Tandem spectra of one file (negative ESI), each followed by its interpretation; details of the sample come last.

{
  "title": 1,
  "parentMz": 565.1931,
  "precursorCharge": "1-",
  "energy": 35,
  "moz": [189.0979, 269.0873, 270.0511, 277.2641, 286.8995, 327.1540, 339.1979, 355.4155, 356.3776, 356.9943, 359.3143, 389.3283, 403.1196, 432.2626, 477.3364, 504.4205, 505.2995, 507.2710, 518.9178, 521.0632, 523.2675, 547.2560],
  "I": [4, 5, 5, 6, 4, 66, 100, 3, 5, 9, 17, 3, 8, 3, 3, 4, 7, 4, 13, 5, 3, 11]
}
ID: Formula candidates: C19H39N2O13P2- 0.13. It comes off at 43.7 min.

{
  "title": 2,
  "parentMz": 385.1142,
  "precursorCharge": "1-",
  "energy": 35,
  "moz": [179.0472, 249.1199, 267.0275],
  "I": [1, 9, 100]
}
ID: Ion formula probably C17H21O10-. A better scan would help confirm this. It comes off at 43.5 min.

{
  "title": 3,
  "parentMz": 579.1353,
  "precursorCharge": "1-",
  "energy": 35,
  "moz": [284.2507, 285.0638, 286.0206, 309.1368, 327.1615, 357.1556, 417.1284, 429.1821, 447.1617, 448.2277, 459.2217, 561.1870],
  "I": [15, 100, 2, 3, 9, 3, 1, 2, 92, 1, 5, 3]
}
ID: Ion formula probably C26H27O15-. Another ion of the same compound would help confirm this. It comes off at 43.3 min.

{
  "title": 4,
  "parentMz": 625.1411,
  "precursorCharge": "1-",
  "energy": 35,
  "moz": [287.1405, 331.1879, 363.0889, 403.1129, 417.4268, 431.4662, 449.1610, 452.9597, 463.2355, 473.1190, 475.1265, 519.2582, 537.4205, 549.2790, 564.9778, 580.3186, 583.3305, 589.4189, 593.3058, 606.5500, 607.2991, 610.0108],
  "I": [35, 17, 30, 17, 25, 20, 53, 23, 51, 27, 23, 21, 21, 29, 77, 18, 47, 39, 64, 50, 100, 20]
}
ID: Ion formula probably C27H29O17-. Much of the strong signal is not assigned to this ion. It comes off at 44.5 min.

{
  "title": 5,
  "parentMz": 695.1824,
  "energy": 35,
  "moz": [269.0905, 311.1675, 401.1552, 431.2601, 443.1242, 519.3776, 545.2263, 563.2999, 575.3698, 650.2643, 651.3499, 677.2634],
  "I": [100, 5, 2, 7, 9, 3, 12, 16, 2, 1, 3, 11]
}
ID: Ion formula probably C31H35O18-. Another ion of the same compound would help confirm this. Much of the strong signal is not assigned to this ion. It comes off at 43.9 min.

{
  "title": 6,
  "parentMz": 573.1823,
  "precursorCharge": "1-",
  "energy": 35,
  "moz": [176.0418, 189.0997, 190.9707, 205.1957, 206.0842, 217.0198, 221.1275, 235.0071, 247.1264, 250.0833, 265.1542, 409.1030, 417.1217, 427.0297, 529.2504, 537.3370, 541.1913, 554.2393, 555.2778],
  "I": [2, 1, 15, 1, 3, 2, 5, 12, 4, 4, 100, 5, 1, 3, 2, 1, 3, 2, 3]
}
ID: No confident match or formula. It comes off at 44.1 min.

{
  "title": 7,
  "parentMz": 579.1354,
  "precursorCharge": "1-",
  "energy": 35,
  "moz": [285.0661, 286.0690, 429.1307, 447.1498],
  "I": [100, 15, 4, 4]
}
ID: Ion formula probably C26H27O15-. A better scan would help confirm this. Much of the strong signal is not assigned to this ion. It comes off at 44.5 min.

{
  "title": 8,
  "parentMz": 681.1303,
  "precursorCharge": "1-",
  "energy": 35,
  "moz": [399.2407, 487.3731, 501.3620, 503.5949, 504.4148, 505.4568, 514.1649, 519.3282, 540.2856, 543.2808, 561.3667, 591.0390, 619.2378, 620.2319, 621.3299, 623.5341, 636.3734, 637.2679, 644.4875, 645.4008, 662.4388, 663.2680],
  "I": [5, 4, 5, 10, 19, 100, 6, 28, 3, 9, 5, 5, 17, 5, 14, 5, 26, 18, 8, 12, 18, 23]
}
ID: Ion formula probably C29H29O19-. Much of the strong signal is not assigned to this ion. It comes off at 43.3 min.

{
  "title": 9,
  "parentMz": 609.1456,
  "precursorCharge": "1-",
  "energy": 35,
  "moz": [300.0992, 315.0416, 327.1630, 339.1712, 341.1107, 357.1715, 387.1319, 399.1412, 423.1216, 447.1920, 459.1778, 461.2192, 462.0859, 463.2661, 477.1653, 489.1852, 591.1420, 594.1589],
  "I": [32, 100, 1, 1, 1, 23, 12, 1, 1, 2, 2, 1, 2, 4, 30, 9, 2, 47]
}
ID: Ion formula probably C27H29O16-. A better scan would help confirm this. Much of the strong signal is not assigned to this ion. It comes off at 44.5 min.

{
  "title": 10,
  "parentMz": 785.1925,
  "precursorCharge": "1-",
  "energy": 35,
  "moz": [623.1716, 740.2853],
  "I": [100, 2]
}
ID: Ion formula probably C37H37O19-. A better scan would help confirm this. It comes off at 44.9 min.

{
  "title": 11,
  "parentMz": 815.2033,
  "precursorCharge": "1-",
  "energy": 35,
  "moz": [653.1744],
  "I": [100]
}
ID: Ion formula probably C38H39O20-. A better scan would help confirm this. (p = 0.90). It comes off at 44.9 min.
Peaks:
653.1744 C29H33O17-

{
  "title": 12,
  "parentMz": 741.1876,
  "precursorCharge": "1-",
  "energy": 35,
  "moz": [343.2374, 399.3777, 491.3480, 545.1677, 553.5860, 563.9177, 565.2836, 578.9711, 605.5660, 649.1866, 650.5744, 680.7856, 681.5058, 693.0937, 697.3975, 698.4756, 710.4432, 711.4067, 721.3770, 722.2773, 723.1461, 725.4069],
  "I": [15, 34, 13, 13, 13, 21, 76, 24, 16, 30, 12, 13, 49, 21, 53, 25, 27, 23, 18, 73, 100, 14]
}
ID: Ion formula probably C32H37O20-. A better scan would help confirm this. Much of the strong signal is not assigned to this ion. It comes off at 43.9 min.

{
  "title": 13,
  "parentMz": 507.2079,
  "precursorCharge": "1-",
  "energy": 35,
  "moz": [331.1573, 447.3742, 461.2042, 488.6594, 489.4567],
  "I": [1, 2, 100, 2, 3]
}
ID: Ion formula probably C22H35O13-. (p = 0.89). It comes off at 43.4 min.
Peaks:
461.2042 C21H33O11- loss of CH2O2

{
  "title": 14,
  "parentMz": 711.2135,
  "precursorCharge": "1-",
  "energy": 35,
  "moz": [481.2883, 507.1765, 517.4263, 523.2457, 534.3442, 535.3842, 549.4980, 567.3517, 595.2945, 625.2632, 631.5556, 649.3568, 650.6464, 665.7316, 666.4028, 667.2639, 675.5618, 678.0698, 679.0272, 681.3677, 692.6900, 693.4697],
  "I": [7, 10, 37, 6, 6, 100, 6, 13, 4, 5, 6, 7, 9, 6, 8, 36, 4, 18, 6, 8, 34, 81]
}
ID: Ion formula probably C32H39O18-. Much of the strong signal is not assigned to this ion. It comes off at 44.3 min.

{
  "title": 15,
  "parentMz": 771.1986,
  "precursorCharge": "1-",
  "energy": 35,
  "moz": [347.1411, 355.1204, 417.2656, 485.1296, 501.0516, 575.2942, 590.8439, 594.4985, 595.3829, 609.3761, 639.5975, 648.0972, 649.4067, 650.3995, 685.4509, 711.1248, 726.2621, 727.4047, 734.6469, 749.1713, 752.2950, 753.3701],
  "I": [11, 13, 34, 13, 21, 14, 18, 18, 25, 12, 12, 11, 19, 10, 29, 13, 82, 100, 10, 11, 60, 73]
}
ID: Ion formula probably C33H39O21-. Much of the strong signal is not assigned to this ion. It comes off at 44.7 min.

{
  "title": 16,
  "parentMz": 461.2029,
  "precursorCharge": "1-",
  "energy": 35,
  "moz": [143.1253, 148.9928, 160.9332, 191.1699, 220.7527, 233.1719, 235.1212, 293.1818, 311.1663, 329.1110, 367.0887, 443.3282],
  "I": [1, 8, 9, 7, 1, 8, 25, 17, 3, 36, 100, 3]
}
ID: Ion formula probably C21H33O11-. Another ion of the same compound would help confirm this. Much of the strong signal is not assigned to this ion. It comes off at 43.4 min.

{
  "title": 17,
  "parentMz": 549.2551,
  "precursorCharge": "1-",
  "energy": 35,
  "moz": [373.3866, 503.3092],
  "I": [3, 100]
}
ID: Ion formula probably C25H41O13-. A better scan would help confirm this. Much of the strong signal is not assigned to this ion. It comes off at 44.9 min.

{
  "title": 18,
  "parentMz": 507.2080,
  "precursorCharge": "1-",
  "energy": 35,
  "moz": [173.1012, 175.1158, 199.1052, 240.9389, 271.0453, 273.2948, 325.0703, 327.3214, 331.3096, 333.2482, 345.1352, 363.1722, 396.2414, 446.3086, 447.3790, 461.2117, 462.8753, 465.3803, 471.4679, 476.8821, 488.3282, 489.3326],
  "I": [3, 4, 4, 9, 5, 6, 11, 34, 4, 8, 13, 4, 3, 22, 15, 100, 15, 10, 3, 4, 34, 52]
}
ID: Ion formula probably C22H35O13-. A better scan would help confirm this. Much of the strong signal is not assigned to this ion. It comes off at 43.8 min.

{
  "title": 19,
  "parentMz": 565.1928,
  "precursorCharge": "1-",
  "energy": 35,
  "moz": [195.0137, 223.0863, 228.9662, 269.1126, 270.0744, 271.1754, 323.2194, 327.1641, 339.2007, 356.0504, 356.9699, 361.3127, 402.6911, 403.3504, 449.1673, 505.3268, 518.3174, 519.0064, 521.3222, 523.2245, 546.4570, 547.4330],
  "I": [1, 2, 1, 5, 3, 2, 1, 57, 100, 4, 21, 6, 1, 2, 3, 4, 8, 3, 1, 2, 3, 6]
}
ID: Ion formula probably C27H33O13-. It comes off at 44.3 min.

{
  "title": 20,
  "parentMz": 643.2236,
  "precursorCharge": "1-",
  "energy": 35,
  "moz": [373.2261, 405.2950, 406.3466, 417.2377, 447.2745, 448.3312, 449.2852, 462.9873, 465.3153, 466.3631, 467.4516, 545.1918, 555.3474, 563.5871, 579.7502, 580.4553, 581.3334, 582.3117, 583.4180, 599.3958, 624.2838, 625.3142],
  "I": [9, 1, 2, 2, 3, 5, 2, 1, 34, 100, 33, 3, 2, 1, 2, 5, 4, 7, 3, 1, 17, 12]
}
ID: Ion formula probably C29H39O16-. A better scan would help confirm this. Much of the strong signal is not assigned to this ion. It comes off at 43.7 min.

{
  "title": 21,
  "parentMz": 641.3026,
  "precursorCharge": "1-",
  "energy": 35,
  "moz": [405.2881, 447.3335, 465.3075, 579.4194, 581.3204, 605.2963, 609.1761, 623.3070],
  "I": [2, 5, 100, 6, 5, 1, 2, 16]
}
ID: Formula candidates: C28H49O16- 0.90. If C28H49O16-: fragment formulas: 465.3075 C23H45O9-, 447.3335 C24H47O7-. It comes off at 43.6 min.

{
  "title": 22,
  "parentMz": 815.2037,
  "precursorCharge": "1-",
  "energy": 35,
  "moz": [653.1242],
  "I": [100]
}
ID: Ion formula probably C38H39O20-. A better scan would help confirm this. It comes off at 44.9 min.

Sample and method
Listed for the study as a whole: Petroselinum crispum, blank sample
Instrument: LTQ-FT (Thermo Fisher Scientific)
Run details: treatment: greenhouse grown; organism: Petroselinum crispum; cultivar: Paramount; tissue: shoot
Study: LC-MS analysis of parsley
